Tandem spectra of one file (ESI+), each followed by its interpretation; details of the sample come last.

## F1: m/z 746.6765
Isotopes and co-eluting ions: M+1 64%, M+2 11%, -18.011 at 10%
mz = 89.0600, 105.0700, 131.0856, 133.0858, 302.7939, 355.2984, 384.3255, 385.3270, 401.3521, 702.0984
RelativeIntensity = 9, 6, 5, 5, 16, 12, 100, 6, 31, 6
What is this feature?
Unknown. tR 577 s. CE 30.

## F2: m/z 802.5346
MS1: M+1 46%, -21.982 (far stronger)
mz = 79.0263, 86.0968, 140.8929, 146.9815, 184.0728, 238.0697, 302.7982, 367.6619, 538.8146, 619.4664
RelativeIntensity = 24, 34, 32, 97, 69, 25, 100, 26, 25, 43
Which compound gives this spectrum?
The ion is C44H78NNaO8P+. This ion alone may not settle the call. tR 577 s. CE 30.

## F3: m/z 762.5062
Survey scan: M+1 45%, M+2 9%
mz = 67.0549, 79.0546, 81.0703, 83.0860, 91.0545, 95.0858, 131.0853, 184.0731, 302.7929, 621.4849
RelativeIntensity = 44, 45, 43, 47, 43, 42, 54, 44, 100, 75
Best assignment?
Assigned ions: 184.0731 C5H15NO4P+, 131.0853 C10H11+, 83.0860 C6H11+, 81.0703 C6H9+, 79.0546 C6H7+, 67.0549 C5H7+. Ion formula probably C43H73NO8P+. tR 577 s. CE 30.

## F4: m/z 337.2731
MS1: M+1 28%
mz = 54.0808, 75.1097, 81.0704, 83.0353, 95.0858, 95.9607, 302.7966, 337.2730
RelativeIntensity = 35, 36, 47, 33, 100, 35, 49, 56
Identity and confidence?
Fragment formulas: 95.0858 C7H11+, 81.0704 C6H9+. Ion formula probably C21H37O3+. tR 577 s. CE 30.

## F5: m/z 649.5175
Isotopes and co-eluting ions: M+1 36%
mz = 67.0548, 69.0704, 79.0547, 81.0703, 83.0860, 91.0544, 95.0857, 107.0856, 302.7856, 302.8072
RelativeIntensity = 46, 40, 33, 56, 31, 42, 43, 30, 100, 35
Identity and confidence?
Not annotated. tR 577 s. CE 30.

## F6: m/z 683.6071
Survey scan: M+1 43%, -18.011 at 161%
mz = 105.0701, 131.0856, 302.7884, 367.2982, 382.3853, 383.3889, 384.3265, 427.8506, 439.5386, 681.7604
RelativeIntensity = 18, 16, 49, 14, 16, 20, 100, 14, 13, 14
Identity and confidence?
Not annotated. tR 578 s. CE 30.

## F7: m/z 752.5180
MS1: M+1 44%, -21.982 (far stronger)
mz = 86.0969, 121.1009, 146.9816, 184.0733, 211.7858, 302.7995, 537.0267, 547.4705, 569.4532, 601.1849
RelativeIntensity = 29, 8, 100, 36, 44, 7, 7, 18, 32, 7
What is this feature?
Main product ions: 547.4705 C33H64NaO4+, 146.9816 C2H5NaO4P+, 121.1009 C9H13+, 86.0969 C5H12N+. Likely formula C40H76NO8P ([M+Na]+, ion C40H76NNaO8P+). tR 578 s. CE 30.

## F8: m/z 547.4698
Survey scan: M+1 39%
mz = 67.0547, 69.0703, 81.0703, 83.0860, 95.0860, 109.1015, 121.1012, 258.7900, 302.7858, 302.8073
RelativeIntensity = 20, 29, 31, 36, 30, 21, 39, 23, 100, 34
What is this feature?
Ion formula probably C35H63O4+. This scan alone may not settle the call. tR 578 s. CE 30.

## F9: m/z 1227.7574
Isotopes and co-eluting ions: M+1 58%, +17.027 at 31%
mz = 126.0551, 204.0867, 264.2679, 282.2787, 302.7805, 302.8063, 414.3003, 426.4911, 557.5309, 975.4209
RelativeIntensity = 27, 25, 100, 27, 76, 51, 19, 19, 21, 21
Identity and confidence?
The ion is C60H111N2O23+. This scan alone may not settle the call. tR 578 s. CE 30.

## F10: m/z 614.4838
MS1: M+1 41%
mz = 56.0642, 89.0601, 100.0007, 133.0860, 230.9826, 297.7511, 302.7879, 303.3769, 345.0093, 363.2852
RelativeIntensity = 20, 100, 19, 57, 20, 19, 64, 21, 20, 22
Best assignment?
No confident match or formula. tR 578 s. CE 30.

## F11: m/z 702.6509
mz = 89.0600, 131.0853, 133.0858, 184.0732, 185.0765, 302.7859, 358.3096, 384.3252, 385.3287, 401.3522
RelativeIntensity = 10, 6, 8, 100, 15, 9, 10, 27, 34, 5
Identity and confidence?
No annotation. The spectrum may be mixed. tR 578 s. CE 30.

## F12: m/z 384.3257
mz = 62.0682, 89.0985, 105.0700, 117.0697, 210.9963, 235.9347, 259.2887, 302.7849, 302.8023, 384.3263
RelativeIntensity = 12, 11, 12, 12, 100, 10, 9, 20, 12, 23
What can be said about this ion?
Not annotated. tR 579 s. CE 30.

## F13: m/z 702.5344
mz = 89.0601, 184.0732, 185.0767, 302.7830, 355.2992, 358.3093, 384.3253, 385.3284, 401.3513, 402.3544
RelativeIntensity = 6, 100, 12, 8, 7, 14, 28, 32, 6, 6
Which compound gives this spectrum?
No annotation. The spectrum may be mixed. tR 579 s. CE 30.

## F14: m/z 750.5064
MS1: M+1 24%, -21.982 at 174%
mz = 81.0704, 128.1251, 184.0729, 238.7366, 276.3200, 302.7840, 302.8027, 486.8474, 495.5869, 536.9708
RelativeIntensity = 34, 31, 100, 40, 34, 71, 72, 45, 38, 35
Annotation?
Assigned ions: 184.0729 C5H15NO4P+, 81.0704 C6H9+. A weak lead: PC 34:5;O, C42H74NO9P, [M+H-H2O]+. Much of the strong signal is not assigned to this ion. tR 580 s. CE 30.

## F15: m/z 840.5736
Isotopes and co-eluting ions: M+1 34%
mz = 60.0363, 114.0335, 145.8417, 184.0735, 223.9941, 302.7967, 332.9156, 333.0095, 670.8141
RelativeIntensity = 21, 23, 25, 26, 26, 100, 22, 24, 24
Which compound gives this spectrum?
Ion formula probably C46H83NO10P+. This scan alone may not settle the call. Much of the strong signal is not assigned to this ion. tR 580 s. CE 30.

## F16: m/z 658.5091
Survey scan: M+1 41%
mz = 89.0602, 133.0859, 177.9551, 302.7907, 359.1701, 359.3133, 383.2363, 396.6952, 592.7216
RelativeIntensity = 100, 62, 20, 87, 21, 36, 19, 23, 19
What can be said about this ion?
Fragments: 133.0859 C6H13O3+, 89.0602 C4H9O2+. Ion formula probably C33H72NO11+. tR 580 s. CE 30.

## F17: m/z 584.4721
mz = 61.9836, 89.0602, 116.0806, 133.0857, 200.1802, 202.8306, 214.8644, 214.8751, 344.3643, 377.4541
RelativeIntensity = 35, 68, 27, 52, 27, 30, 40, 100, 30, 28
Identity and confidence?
Fragments: 133.0857 C6H13O3+, 89.0602 C4H9O2+. Ion formula probably C30H66NO9+. Much of the strong signal is not assigned to this ion. tR 582 s. CE 30.

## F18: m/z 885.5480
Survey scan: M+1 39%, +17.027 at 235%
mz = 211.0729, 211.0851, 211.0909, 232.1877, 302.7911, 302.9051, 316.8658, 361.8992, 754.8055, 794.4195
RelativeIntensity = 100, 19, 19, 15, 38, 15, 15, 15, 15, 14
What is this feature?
The ion is C47H82O13P+. This scan alone may not settle the call. Much of the strong signal is not assigned to this ion. tR 583 s. CE 30.

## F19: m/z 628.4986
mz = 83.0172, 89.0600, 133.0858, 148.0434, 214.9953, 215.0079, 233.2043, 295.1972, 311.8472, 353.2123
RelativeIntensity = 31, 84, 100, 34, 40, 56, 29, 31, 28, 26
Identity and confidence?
Fragment formulas: 133.0858 C6H13O3+, 89.0600 C4H9O2+. Ion formula probably C32H70NO10+. tR 583 s. CE 30.

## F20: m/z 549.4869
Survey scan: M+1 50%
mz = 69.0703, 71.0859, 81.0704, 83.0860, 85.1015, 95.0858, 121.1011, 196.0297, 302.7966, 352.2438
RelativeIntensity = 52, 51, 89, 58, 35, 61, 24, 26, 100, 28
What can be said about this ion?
The ion is C35H65O4+. Likely class: Glycerolipids. This scan alone may not settle the call. tR 584 s. CE 30.

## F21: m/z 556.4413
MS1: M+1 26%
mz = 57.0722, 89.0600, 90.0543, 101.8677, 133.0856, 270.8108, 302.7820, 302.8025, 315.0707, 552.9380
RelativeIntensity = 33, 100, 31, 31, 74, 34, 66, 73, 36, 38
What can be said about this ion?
Ion formula probably C28H62NO9+. Much of the strong signal is not assigned to this ion. tR 584 s. CE 30.

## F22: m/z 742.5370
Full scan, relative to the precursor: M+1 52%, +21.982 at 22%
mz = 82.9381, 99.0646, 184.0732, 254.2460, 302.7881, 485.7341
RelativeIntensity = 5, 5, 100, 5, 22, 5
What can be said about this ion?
Ion formula probably C41H77NO8P+. tR 584 s. CE 30.

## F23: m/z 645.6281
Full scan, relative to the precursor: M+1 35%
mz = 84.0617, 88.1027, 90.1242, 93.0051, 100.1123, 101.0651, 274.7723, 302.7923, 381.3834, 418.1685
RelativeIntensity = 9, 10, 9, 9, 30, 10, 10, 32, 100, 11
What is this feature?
Ion formula probably C42H81N2O2+. tR 584 s. CE 30.

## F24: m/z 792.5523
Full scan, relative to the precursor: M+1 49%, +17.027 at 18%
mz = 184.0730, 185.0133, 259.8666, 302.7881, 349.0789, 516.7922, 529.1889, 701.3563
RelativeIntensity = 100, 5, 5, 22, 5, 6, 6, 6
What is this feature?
Ion formula probably C45H79NO8P+. Likely class: Glycerophospholipids. tR 585 s. CE 30.

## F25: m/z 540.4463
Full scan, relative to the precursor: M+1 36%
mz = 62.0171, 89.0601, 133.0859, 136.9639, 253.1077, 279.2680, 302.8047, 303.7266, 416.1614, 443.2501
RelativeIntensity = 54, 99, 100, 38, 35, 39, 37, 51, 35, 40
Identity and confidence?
Ion formula probably C28H62NO8+. tR 585 s. CE 30.

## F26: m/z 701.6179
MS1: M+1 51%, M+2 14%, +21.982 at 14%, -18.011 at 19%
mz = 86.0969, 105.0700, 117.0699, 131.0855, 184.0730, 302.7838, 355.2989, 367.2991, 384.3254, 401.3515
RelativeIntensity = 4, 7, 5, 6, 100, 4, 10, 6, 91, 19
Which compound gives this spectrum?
Unassigned. tR 587 s. CE 30.

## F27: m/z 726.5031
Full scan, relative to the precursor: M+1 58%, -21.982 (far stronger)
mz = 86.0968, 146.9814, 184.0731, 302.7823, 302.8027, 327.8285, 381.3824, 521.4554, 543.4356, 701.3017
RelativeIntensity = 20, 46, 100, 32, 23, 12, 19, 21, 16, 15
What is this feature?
Ion formula probably C38H74NNaO8P+. This scan alone may not settle the call. tR 587 s. CE 30.

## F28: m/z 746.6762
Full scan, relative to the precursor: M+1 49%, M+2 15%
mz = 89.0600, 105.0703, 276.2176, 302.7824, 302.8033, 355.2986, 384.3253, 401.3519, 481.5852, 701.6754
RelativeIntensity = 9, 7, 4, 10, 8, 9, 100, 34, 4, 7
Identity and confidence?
No annotation. tR 587 s. CE 30.

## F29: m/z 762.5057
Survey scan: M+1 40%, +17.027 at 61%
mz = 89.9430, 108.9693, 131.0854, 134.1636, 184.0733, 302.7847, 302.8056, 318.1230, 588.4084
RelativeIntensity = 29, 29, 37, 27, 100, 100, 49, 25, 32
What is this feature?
Fragments: 184.0733 C5H15NO4P+, 131.0854 C10H11+, 108.9693 CH2O4P+. Ion formula probably C43H73NO8P+. Much of the strong signal is not assigned to this ion. tR 588 s. CE 30.

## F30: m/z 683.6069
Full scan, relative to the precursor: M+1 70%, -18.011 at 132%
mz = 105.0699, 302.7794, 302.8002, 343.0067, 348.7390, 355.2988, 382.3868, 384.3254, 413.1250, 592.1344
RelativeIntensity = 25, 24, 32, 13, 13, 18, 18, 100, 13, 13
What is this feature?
No annotation. tR 588 s. CE 30.

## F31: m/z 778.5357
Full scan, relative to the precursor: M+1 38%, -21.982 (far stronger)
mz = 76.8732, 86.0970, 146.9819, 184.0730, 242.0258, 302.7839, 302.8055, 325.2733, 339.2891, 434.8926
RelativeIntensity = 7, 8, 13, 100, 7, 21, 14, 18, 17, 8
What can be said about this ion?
Fragments: 339.2891 C21H39O3+, 184.0730 C5H15NO4P+. Likely formula C44H76NO8P ([M+H]+, ion C44H77NO8P+). tR 589 s. CE 30.

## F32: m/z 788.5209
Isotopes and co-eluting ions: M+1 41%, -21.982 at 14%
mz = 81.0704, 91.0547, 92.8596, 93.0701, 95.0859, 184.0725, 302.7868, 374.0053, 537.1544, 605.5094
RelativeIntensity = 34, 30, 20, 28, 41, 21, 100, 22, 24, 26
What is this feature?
No annotation. tR 590 s. CE 30.

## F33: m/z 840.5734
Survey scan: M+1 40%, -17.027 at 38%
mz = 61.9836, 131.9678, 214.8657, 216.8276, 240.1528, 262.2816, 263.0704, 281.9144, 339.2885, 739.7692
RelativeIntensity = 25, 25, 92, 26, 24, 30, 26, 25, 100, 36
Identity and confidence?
Ion formula probably C46H83NO10P+. Much of the strong signal is not assigned to this ion. tR 590 s. CE 30.

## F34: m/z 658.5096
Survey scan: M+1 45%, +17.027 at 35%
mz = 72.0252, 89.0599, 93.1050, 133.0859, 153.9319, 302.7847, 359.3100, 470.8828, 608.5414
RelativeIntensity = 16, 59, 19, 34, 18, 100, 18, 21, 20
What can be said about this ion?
Ion formula probably C33H72NO11+. Much of the strong signal is not assigned to this ion. tR 591 s. CE 30.

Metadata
Mass spectrometer: Thermo Q Exactive HF-X Orbitrap
Study design: Hep3B liver cells expressing wild type or I148M mutant PNPLA3 were grown with or without oleic acid to study effects on the cellular lipidome. The design crosses genotype with oleic acid supplementation, with three biological replicates and technical injections each.
Sample metadata: method: data-dependent MS2, positive mode; run type: pooled QC; chromatography: Reversed phase; Thermo Accucore C30 (150 x 2.1mm,2.6um); material: Hep3B Cells
Data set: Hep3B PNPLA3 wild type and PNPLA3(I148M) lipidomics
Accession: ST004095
